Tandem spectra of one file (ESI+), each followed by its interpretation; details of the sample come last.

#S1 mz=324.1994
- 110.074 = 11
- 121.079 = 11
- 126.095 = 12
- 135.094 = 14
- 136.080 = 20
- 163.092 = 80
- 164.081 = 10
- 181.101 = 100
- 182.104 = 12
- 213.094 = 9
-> Best ion formula, uncertain: C21H26NO2+. This scan alone may not settle the call. Much of the strong signal is not assigned to this ion. RT 209 s.

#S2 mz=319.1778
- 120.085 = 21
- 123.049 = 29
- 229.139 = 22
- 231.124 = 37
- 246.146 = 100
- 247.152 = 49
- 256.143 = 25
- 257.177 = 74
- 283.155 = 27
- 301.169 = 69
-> Mass differences fit H2O to 301.169, 2 H2O to 283.155. Formula: undetermined. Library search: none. RT 247 s.

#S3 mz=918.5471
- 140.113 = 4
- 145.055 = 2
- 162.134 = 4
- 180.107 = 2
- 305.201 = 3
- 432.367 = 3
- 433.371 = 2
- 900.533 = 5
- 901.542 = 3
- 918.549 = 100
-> Mass differences fit H2O to 900.533. Formula: undetermined. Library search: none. RT 279 s.

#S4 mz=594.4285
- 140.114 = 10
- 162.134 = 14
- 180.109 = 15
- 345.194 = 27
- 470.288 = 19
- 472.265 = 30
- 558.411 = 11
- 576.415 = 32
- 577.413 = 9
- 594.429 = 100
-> Mass differences fit H2O to 576.415, 2 H2O to 558.411. Formula: undetermined. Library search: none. RT 279 s.

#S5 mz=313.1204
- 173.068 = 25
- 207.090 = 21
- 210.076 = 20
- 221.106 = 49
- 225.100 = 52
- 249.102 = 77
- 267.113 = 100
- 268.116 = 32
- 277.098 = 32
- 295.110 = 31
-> Mass differences fit H2O to 295.110, 2 H2O to 277.098, CH2O2 to 267.113, CH2O2 + H2O to 249.102. Formula: undetermined. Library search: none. RT 284 s.

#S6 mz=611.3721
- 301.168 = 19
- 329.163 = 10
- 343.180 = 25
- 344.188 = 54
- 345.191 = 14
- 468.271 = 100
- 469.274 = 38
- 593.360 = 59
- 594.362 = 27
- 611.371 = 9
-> Mass differences fit H2O to 593.360. Ranked ion formulas (unconfirmed): C35H51N2O7+ 0.09. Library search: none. RT 307 s.

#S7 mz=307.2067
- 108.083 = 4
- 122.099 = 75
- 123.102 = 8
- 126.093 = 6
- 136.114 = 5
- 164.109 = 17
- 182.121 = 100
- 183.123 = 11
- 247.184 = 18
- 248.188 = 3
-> Mass differences fit C2H4O2 to 247.184. Low-mass fragments fit 136.114 C9H14N+, 126.093 C7H12NO+. Formula: undetermined. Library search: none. RT 342 s.

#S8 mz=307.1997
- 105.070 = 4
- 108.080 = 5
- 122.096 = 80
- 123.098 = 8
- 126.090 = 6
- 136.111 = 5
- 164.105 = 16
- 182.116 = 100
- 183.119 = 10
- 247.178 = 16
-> Best ion formula, uncertain: C17H27N2O3+. Confidence 0.51. RT 344 s.
Fragment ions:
- 108.080 C7H10N+
- 122.096 C8H12N+
- 126.090 C7H12NO+
- 136.111 C9H14N+
- 164.105 C10H14NO+
- 182.116 C10H16NO2+
- 247.178 C15H23N2O+

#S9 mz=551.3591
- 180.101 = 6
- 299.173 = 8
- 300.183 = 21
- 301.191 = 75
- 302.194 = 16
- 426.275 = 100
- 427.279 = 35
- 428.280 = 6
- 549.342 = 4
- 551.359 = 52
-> Best ion formula, uncertain: C32H47N4O4+. Confidence 0.50. RT 369 s.
Fragment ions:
- 180.101 C10H14NO2+
- 301.191 C18H25N2O2+
- 551.359 C32H47N4O4+ (precursor)

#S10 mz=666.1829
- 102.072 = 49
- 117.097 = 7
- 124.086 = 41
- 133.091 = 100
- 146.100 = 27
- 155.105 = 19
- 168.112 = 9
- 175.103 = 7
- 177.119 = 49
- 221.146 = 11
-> Formula: undetermined. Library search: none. RT 372 s.

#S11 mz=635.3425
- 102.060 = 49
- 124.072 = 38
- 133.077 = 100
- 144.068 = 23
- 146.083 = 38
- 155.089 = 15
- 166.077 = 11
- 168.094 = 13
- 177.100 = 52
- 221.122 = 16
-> Formula: undetermined. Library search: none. RT 401 s.

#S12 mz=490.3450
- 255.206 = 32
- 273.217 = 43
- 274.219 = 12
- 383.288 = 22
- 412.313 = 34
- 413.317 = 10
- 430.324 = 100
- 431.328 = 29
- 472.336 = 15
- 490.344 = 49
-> Mass differences fit H2O to 472.336, C2H4O2 to 430.324. Formula: undetermined. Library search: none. RT 403 s.

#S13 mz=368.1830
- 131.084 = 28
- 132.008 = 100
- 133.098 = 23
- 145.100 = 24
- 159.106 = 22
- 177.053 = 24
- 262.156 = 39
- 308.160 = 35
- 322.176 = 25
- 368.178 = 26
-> Mass differences fit CH2O2 to 322.176, C2H4O2 to 308.160. Formula: undetermined. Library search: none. RT 403 s.

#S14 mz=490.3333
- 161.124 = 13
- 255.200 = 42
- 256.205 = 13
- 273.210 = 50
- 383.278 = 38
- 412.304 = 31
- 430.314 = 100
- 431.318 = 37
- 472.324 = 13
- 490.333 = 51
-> Mass differences fit H2O to 472.324, C2H4O2 to 430.314. Formula: undetermined. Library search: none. RT 404 s.

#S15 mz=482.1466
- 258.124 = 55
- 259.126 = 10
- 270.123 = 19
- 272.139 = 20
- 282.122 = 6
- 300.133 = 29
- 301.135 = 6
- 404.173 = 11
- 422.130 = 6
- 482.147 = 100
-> Mass differences fit C2H4O2 to 422.130. Ranked ion formulas (unconfirmed): C22H28NO9S+ 0.15. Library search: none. RT 406 s.

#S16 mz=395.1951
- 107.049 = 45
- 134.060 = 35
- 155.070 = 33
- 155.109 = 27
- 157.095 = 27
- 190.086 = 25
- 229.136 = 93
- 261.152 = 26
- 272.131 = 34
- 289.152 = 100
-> Ion C23H27N2O4+, likely [M+H]+ of C23H26N2O4; structure open. This scan alone may not settle the call. Confidence 0.88. RT 410 s.
Fragment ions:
- 107.049 C7H7O+
- 134.060 C8H8NO+
- 155.070 C8H11O3+
- 190.086 C11H12NO2+
- 229.136 C14H17N2O+
- 289.152 C16H21N2O3+

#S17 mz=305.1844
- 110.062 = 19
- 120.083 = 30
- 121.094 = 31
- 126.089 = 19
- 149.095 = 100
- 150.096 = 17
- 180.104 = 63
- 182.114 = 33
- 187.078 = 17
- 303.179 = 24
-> Low-mass fragments fit 110.062 C6H8NO+. Formula: undetermined. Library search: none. RT 410 s.

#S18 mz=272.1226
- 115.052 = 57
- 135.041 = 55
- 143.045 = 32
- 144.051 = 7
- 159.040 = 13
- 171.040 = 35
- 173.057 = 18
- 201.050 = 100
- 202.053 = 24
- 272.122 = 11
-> Ranked ion formulas (unconfirmed): C11H18N3O5+ 0.15. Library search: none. RT 415 s.

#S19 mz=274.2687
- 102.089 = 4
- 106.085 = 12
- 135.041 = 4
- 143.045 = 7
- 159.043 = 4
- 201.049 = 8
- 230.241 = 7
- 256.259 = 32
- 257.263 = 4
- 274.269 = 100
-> Mass differences fit H2O to 256.259. Formula: undetermined. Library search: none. RT 420 s.

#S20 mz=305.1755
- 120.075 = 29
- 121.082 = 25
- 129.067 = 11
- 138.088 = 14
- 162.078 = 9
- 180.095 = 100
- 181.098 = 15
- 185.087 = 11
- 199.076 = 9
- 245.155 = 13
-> Mass differences fit C2H4O2 to 245.155. Formula: undetermined. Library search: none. RT 423 s.

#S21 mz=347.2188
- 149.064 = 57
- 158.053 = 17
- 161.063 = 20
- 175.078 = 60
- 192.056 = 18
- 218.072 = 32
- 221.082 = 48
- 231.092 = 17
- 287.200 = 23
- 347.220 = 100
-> Mass differences fit C2H4O2 to 287.200. Formula: undetermined. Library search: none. RT 427 s.

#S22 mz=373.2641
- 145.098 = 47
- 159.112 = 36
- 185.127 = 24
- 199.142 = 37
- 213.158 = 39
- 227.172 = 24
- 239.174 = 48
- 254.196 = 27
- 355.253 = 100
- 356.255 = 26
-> Mass differences fit H2O to 355.253. Ranked ion formulas (unconfirmed): C18H37N4O2S+ 0.17. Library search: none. RT 429 s.

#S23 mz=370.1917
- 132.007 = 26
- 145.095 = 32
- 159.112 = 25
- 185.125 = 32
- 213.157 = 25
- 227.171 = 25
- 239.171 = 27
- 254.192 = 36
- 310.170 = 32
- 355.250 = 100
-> Mass differences fit C2H4O2 to 310.170. Formula: undetermined. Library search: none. RT 430 s.

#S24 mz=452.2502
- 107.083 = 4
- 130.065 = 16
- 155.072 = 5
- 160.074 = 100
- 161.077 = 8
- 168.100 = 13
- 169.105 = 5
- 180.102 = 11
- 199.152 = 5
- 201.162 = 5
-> Best ion formula, uncertain: C26H34N3O4+. Confidence 0.81. RT 432 s.
Fragment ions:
- 107.083 C3H11N2O2+
- 130.065 C9H8N+
- 155.072 C8H11O3+
- 160.074 C10H10NO+
- 168.100 C9H14NO2+
- 180.102 C10H14NO2+

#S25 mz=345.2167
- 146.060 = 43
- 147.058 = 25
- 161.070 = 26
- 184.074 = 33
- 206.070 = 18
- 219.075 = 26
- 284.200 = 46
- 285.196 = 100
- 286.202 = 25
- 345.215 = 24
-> Mass differences fit C2H4O2 to 285.196. Ranked ion formulas (unconfirmed): C20H29N2O3+ 0.84. If right, neutral C20H28N2O3, [M+H]+. Under C20H29N2O3+: fragments: 285.196 C18H25N2O+, 284.200 C19H26NO+, 219.075 C11H11N2O3+, 184.074 C12H10NO+, 161.070 C9H9N2O+, 146.060 C9H8NO+. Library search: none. RT 437 s.

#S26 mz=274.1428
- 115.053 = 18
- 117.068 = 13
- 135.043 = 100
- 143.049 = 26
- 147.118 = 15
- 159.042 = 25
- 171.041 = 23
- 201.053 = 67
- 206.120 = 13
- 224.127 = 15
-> Tentatively Piperlonguminine, CC(C)CNC(=O)C=CC=Cc1ccc2c(c1)OCO2 (C16H19NO3, [M+H]+). Class: Benzodioxoles. Confidence 0.56. RT 444 s.
Candidates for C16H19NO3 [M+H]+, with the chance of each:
- Piperlonguminine, CC(C)CNC(=O)C=CC=Cc1ccc2c(c1)OCO2, p=56%
- 5-(1,3-benzodioxol-5-yl)-N-butylpenta-2,4-dienamide, CCCCNC(=O)C=CC=Cc1ccc2c(c1)OCO2, p=20%
- 5-(1,3-benzodioxol-5-yl)-N-butan-2-ylpenta-2,4-dienamide, CCC(C)NC(=O)C=CC=Cc1ccc2c(c1)OCO2, p=12%
- 5-(1,3-benzodioxol-5-yl)-N,N-diethylpenta-2,4-dienamide, CCN(CC)C(=O)C=CC=Cc1ccc2c(c1)OCO2, p=6%
- none of these, p=6%
Fragment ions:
- 115.053 C9H7+
- 117.068 C9H9+
- 135.043 C8H7O2+
- 143.049 C10H7O+
- 147.118 C11H15+
- 159.042 C10H7O2+
- 201.053 C12H9O3+
- 224.127 C12H18NO3+

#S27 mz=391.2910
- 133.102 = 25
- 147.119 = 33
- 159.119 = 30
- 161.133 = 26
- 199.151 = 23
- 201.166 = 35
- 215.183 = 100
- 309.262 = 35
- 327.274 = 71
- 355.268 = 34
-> Mass differences fit 2 H2O to 355.268, CH2O2 + H2O to 327.274. Formula: undetermined. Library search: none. RT 445 s.

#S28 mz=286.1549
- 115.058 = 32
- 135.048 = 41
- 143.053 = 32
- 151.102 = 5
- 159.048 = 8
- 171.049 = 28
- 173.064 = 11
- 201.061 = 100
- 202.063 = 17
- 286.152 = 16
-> Ion C16H20N3O2+, likely [M+H]+ of C16H19N3O2; structure open. Much of the strong signal is not assigned to this ion. RT 457 s.

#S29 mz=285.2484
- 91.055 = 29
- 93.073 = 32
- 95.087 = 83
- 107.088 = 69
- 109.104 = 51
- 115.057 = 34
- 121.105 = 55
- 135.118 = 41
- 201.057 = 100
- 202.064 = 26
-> Formula: undetermined. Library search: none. RT 482 s.

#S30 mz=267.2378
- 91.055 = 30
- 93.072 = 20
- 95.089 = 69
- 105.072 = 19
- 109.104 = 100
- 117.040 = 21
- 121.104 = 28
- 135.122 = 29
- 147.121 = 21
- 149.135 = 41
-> Formula: undetermined. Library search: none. RT 484 s.

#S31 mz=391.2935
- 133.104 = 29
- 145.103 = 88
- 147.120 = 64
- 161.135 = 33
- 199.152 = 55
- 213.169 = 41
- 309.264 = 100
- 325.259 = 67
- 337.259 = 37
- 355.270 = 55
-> Mass differences fit 2 H2O to 355.270, 3 H2O to 337.259. Formula: undetermined. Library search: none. RT 485 s.

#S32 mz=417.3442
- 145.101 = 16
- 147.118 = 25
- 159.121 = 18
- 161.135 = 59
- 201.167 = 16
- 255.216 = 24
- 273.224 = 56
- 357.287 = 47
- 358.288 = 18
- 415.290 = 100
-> Formula: undetermined. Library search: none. RT 501 s.

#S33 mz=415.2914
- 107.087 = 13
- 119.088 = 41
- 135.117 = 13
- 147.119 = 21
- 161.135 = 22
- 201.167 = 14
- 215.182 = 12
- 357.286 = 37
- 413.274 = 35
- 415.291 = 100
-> Low-mass fragments fit 135.117 C10H15+, 107.087 C8H11+. Formula: undetermined. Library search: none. RT 505 s.

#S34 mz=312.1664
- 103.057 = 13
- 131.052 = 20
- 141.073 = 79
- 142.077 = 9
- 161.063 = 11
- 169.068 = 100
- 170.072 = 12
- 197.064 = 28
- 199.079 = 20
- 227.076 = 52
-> Best ion formula, uncertain: C16H26NO3S+. Confidence 0.63. RT 507 s.
Fragment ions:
- 103.057 C5H11S+
- 131.052 C6H11OS+
- 141.073 C8H13S+
- 161.063 C7H13O2S+
- 169.068 C9H13OS+
- 197.064 C10H13O2S+
- 199.079 C10H15O2S+
- 227.076 C11H15O3S+

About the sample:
Organism or sample type: Homo sapiens
Acquired on: maXis
Study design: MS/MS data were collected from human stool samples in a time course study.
Method: maXis instrument, MS/MS
Material: stool
Study: Human Stool Study from Human Stool
